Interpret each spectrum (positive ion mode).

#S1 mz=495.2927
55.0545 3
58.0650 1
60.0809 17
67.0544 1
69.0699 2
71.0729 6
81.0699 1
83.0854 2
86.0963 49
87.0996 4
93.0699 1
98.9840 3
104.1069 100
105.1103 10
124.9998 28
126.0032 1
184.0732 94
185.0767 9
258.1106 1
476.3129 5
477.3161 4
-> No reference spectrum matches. No formula scored well. Small ions: 104.1069 C5H14NO+, 86.0963 C5H12N+, 60.0809 C3H10N+. Often a marker: 104.1069 (choline); isomers are possible. Eluted at 431 s.

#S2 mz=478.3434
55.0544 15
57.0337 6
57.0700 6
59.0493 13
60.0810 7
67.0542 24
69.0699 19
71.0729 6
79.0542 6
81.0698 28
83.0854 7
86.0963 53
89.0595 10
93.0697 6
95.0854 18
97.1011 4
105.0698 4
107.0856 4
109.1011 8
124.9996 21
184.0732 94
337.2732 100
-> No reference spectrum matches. No formula scored well. Small ions: 109.1011 C8H13+, 95.0854 C7H11+, 93.0697 C7H9+, 89.0595 C4H9O2+, 86.0963 C5H12N+, 83.0854 C6H11+, 81.0698 C6H9+, 79.0542 C6H7+, 69.0699 C5H9+, 67.0542 C5H7+, 60.0810 C3H10N+, 59.0493 C3H7O+, 57.0700 C4H9+, 57.0337 C3H5O+, 55.0544 C4H7+. Eluted at 433 s.

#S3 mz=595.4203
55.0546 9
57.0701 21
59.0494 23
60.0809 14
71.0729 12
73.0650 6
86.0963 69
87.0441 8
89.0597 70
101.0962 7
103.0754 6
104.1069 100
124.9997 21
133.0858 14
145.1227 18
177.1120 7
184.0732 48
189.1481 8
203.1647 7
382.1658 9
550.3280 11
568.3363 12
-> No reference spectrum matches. No formula scored well. Small ions: 145.1227 C8H17O2+, 133.0858 C6H13O3+, 104.1069 C5H14NO+, 103.0754 C5H11O2+, 101.0962 C6H13O+, 89.0597 C4H9O2+, 87.0441 C4H7O2+, 86.0963 C5H12N+, 73.0650 C4H9O+, 60.0809 C3H10N+, 59.0494 C3H7O+, 57.0701 C4H9+, 55.0546 C4H7+. Often a marker: 104.1069 (choline), 89.0597 (polyethylene glycol unit); isomers are possible. Eluted at 436 s.

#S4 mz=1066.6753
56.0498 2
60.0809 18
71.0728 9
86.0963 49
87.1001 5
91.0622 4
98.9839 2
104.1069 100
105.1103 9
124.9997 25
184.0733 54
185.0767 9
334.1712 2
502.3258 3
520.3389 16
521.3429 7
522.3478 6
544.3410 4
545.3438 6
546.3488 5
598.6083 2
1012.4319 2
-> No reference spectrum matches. No formula scored well. Small ions: 104.1069 C5H14NO+, 86.0963 C5H12N+, 60.0809 C3H10N+. Often a marker: 104.1069 (choline); isomers are possible. Eluted at 441 s.

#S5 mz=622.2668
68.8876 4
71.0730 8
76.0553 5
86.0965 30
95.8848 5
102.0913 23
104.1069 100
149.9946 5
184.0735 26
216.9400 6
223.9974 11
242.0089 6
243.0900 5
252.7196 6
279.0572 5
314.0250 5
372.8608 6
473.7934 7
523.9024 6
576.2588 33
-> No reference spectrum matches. No formula scored well. Small ions: 104.1069 C5H14NO+, 102.0913 C5H12NO+, 86.0965 C5H12N+. Often a marker: 104.1069 (choline); isomers are possible. Eluted at 442 s.

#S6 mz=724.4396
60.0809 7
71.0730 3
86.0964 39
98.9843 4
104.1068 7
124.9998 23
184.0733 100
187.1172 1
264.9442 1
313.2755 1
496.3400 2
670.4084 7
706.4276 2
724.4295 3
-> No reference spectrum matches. Formula candidates: C35H67NO12P+, score 0.73; C40H63NNaO9+, score 0.27. If right, neutral C35H66NO12P, [M+H]+. Under C35H67NO12P+: fragments: 670.4084 C35H61NO9P+, 184.0733 C5H15NO4P+, 124.9998 C2H6O4P+, 104.1068 C5H14NO+, 86.0964 C5H12N+, 60.0809 C3H10N+. Eluted at 443 s.

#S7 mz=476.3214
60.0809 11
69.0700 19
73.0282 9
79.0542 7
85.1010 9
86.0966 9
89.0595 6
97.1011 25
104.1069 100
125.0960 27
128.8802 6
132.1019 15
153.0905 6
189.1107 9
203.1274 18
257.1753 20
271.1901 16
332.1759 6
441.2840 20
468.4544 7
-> The ion is C24H46NO8+. A better scan would help confirm this. Confidence 0.94. Eluted at 445 s.
Assigned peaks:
69.0700 C5H9+
73.0282 C3H5O2+
79.0542 C6H7+
85.1010 C6H13+
89.0595 C4H9O2+
97.1011 C7H13+
125.0960 C8H13O+
153.0905 C9H13O2+
203.1274 C10H19O4+
257.1753 C14H25O4+
271.1901 C15H27O4+
441.2840 C24H41O7+ (loss of H2O + NH3)

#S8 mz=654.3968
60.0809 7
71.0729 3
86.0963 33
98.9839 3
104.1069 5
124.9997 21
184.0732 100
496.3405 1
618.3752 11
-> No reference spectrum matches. Formula candidates: C31H61NO11P+, score 0.63; C36H57NNaO8+, score 0.29. Under C31H61NO11P+: assigned ions: 618.3752 C31H57NO9P+, 184.0732 C5H15NO4P+, 124.9997 C2H6O4P+, 104.1069 C5H14NO+, 86.0963 C5H12N+, 60.0809 C3H10N+. Losses from the precursor: 2 H2O to 618.3752. Eluted at 448 s.

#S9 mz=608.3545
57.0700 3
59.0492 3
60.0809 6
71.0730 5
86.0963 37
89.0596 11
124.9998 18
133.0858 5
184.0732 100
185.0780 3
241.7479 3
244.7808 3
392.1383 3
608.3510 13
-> Best ion formula, uncertain: C27H56NNaO10P+. This ion alone may not settle the call. Confidence 0.56. Eluted at 452 s.
Assigned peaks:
60.0809 C3H10N+
86.0963 C5H12N+
89.0596 C4H9O2+
133.0858 C6H13O3+
608.3510 precursor

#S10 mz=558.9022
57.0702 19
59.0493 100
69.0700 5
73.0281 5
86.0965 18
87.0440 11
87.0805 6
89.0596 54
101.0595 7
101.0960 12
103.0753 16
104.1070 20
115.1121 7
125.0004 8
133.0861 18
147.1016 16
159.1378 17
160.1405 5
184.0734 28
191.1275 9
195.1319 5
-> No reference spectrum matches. No formula scored well. Small ions: 159.1378 C9H19O2+, 147.1016 C7H15O3+, 133.0861 C6H13O3+, 115.1121 C7H15O+, 104.1070 C5H14NO+, 103.0753 C5H11O2+, 101.0960 C6H13O+, 101.0595 C5H9O2+, 89.0596 C4H9O2+, 87.0805 C5H11O+, 87.0440 C4H7O2+, 86.0965 C5H12N+, 59.0493 C3H7O+, 57.0702 C4H9+. Often a marker: 133.0861 (polyethylene glycol unit), 104.1070 (choline), 89.0596 (polyethylene glycol unit); isomers are possible. Eluted at 456 s.

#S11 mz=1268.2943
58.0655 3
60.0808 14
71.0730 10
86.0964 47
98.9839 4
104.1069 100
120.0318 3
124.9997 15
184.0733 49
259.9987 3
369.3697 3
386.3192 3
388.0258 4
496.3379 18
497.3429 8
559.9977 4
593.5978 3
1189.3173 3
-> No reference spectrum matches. No formula scored well. Small ions: 104.1069 C5H14NO+, 86.0964 C5H12N+, 60.0808 C3H10N+. Often a marker: 104.1069 (choline); isomers are possible. Eluted at 456 s.

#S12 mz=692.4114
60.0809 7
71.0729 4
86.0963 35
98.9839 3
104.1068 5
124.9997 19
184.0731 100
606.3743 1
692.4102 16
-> Likely formula C34H62NO11P ([M+H]+, ion C34H63NO11P+). Confidence 0.89. Eluted at 458 s.
Assigned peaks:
60.0809 C3H10N+
86.0963 C5H12N+
104.1068 C5H14NO+
124.9997 C2H6O4P+
184.0731 C5H15NO4P+
692.4102 precursor

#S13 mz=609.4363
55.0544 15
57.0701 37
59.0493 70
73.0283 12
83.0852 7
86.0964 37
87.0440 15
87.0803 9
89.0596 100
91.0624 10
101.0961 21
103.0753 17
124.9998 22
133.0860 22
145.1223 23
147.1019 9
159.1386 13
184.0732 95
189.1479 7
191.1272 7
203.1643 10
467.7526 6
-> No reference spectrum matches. No formula scored well. Small ions: 147.1019 C7H15O3+, 145.1223 C8H17O2+, 133.0860 C6H13O3+, 103.0753 C5H11O2+, 101.0961 C6H13O+, 89.0596 C4H9O2+, 87.0803 C5H11O+, 87.0440 C4H7O2+, 86.0964 C5H12N+, 83.0852 C6H11+, 73.0283 C3H5O2+, 59.0493 C3H7O+, 57.0701 C4H9+, 55.0544 C4H7+. Often a marker: 133.0860 (polyethylene glycol unit), 89.0596 (polyethylene glycol unit); isomers are possible. Eluted at 460 s.

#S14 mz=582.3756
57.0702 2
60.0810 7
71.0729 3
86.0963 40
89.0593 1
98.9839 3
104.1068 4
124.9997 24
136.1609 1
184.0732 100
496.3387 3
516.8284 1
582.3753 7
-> Tentatively the lipid PC 20:0;O (C28H57NO9P, [M]+). Confidence 0.62. Eluted at 461 s.
Assigned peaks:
60.0810 C3H10N+
86.0963 C5H12N+
104.1068 C5H14NO+
124.9997 C2H6O4P+
184.0732 C5H15NO4P+
582.3753 precursor

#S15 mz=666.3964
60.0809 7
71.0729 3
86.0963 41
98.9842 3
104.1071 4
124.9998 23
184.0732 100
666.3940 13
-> Likely the lipid PC 24:2;O3 (C32H60NO11P, [M+H]+). Confidence 0.80. Eluted at 462 s.
Assigned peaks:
60.0809 C3H10N+
86.0963 C5H12N+
124.9998 C2H6O4P+
184.0732 C5H15NO4P+
666.3940 precursor

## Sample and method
Organism or sample type: Mus musculus
Mass spectrometer: Q Exactive
Study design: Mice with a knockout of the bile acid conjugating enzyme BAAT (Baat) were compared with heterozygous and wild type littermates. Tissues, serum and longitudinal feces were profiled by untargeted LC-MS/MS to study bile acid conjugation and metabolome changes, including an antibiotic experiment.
Extract: 70% methanol
Material: blood serum
Title: BAAT knockout mouse metabolome
Accession: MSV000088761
